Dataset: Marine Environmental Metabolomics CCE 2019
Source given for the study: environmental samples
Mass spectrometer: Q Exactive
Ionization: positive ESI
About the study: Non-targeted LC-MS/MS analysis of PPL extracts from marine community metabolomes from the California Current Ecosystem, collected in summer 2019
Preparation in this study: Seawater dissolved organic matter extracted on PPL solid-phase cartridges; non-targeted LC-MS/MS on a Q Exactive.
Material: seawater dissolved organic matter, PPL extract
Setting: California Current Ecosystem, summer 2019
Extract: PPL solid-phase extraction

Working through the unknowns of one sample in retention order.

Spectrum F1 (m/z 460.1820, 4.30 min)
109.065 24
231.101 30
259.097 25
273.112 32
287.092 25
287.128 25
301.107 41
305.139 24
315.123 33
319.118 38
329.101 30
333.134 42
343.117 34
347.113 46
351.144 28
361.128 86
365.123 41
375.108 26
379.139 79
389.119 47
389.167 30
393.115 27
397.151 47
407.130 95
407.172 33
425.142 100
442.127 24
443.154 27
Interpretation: Ion C20H30NO11+, likely [M+NH4]+ of C20H26O11; structure open.

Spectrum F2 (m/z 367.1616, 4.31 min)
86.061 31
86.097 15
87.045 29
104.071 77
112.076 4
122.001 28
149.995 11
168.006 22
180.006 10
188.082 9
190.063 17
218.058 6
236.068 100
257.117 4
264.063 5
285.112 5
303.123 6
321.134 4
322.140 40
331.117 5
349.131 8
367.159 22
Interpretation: Best ion formula, uncertain: C16H23N4O6+. This scan alone may not settle the call. (p = 0.74).
Peak assignments: 367.159 C16H23N4O6+ precursor | 264.063 C11H10N3O5+ | 190.063 C11H10O3+• | 188.082 C10H10N3O+ | 168.006 C7H4O5+• | 112.076 C6H10NO+ | 104.071 C4H10NO2+ | 87.045 C4H7O2+ | 86.097 C5H12N+ | 86.061 C4H8NO+

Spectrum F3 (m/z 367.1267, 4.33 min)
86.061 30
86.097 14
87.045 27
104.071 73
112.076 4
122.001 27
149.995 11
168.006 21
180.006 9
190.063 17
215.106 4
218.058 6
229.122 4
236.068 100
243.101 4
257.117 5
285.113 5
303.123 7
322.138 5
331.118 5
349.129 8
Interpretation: Reads as metal adduct ion. (p = 0.55)

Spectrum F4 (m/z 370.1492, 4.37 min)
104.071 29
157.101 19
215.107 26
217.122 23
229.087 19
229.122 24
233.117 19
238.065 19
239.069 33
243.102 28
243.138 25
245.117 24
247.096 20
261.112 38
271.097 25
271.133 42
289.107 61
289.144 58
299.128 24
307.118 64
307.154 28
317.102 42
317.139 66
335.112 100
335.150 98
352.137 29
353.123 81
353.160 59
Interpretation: Composition C17H24NO8+; not identified further. (p = 0.99).
Peak assignments: 353.123 C17H21O8+ (NH3 lost) | 317.102 C17H17O6+ (2 H2O + NH3 lost) | 307.118 C16H19O6+ (CH5NO2 lost) | 289.107 C16H17O5+ (CH7NO3 lost) | 271.097 C16H15O4+ (CH9NO4 lost) | 261.112 C15H17O4+ | 245.117 C15H17O3+ | 243.138 C16H19O2+ | 243.102 C15H15O3+ | 233.117 C14H17O3+ | 229.122 C15H17O2+ | 229.087 C14H13O3+ | 215.107 C14H15O2+ | 157.101 C12H13+

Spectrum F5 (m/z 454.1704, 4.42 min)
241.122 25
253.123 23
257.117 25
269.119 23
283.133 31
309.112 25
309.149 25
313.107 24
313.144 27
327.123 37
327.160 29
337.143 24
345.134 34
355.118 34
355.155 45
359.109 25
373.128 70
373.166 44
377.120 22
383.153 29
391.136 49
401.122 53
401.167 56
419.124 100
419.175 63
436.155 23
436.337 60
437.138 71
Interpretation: Best ion formula, uncertain: C21H28NO10+. Another ion of the same compound would help confirm this.

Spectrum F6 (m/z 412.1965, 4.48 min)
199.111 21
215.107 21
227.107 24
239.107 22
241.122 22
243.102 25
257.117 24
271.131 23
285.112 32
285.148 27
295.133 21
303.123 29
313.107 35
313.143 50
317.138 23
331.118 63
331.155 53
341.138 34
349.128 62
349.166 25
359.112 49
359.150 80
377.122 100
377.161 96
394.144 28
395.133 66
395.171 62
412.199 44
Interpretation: Ion C20H30NO8+, likely [M+NH4]+ of C20H26O8; structure open. (p = 0.95).
Peak assignments: 412.199 C20H30NO8+ precursor | 395.171 C20H27O8+ (NH3 lost) | 377.161 C20H25O7+ (H2O + NH3 lost) | 359.150 C20H23O6+ (2 H2O + NH3 lost) | 349.166 C19H25O6+ (CH5NO2 lost) | 349.128 C18H21O7+ (C2H9NO lost) | 341.138 C20H21O5+ (H9NO3 lost) | 331.155 C19H23O5+ (CH7NO3 lost) | 331.118 C18H19O6+ (C2H11NO2 lost) | 317.138 C18H21O5+ (C2H9NO3 lost) | 303.123 C17H19O5+ | 285.112 C17H17O4+ | 215.107 C14H15O2+ | 199.111 C14H15O+

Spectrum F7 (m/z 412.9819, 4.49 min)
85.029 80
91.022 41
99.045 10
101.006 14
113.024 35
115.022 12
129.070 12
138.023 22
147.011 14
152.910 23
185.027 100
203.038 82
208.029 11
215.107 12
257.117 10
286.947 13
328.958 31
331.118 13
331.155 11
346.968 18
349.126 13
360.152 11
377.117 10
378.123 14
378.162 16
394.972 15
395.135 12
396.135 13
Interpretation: Neutral losses: H2O to 394.972. By mass alone: 129.070 C10H9+, 113.024 C5H5O3+, 99.045 C5H7O2+, 85.029 C4H5O2+.

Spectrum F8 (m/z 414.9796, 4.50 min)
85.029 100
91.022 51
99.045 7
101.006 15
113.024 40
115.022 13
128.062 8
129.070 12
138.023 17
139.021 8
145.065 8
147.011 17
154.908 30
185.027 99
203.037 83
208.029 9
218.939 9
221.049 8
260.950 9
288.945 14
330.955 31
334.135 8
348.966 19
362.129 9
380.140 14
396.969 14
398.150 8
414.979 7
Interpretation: Neutral losses: H2O to 396.969. By mass alone: 129.070 C10H9+, 113.024 C5H5O3+, 99.045 C5H7O2+, 85.029 C4H5O2+.
